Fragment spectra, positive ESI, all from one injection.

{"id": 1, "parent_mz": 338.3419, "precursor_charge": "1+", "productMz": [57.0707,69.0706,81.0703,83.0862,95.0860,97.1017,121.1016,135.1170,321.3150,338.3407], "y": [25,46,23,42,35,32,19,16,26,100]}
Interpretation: Tentative formulas, best first: C22H44NO+, score 0.91. The first would be C22H43NO as [M+H]+. Small ions: 95.0860 C7H11+, 83.0862 C6H11+, 69.0706 C5H9+. RT = 6.0 min

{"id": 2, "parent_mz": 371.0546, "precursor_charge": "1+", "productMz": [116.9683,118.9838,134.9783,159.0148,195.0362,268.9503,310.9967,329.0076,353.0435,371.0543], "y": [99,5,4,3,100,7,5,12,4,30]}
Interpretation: Likely metal adduct ion. Confidence 0.78. RT = 5.9 min

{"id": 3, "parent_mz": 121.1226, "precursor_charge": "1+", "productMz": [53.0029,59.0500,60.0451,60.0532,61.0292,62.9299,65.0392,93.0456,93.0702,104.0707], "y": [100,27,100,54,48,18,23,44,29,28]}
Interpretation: Unassigned. RT = 6.0 min

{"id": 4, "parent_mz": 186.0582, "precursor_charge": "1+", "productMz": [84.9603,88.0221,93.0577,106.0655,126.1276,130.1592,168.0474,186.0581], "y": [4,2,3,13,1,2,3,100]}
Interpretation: Ion formula probably C8H12NO2S+. Confidence 0.62. RT = 6.0 min

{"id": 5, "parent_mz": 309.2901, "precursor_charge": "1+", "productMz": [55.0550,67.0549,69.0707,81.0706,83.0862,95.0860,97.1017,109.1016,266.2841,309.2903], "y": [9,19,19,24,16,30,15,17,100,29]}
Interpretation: The ion is C19H37N2O+. Likely class: Carboximidic acids and derivatives. Confidence 0.95. RT = 5.9 min

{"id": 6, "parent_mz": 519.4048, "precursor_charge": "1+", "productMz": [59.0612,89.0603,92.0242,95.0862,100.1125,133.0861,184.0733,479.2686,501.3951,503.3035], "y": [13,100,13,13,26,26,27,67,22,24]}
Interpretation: Ion formula probably C32H55O5+. Confidence 0.70. RT = 6.0 min

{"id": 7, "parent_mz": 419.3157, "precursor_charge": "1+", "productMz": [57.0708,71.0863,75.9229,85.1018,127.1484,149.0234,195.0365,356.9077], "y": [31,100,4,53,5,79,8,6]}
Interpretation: Ion C26H43O4+, likely [M+H]+ of C26H42O4; structure open. Likely class: Benzene and substituted derivatives. Confidence 0.97. RT = 5.9 min.
Possible structures for C26H42O4 [M+H]+ (probability): Diisononyl phthalate, CC(C)CCCCCCOC(=O)c1ccccc1C(=O)OCCCCCCC(C)C: 30%; Bis(3,5,5-trimethylhexyl) phthalate, CC(CCOC(=O)c1ccccc1C(=O)OCCC(C)CC(C)(C)C)CC(C)(C)C: 5%; bis(2,4-dimethylheptyl) benzene-1,2-dicarboxylate, CCCC(C)CC(C)COC(=O)c1ccccc1C(=O)OCC(C)CC(C)CCC: 3%; other: 62%

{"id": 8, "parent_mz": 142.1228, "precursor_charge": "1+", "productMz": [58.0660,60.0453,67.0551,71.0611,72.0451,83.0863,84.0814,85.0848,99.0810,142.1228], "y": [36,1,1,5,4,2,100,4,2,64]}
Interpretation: Ion C8H16NO+, likely [M+H]+ of C8H15NO; structure open. Confidence 0.72. RT = 5.9 min

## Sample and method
Species: Homo sapiens
Instrument: Q-Exactive MS
Study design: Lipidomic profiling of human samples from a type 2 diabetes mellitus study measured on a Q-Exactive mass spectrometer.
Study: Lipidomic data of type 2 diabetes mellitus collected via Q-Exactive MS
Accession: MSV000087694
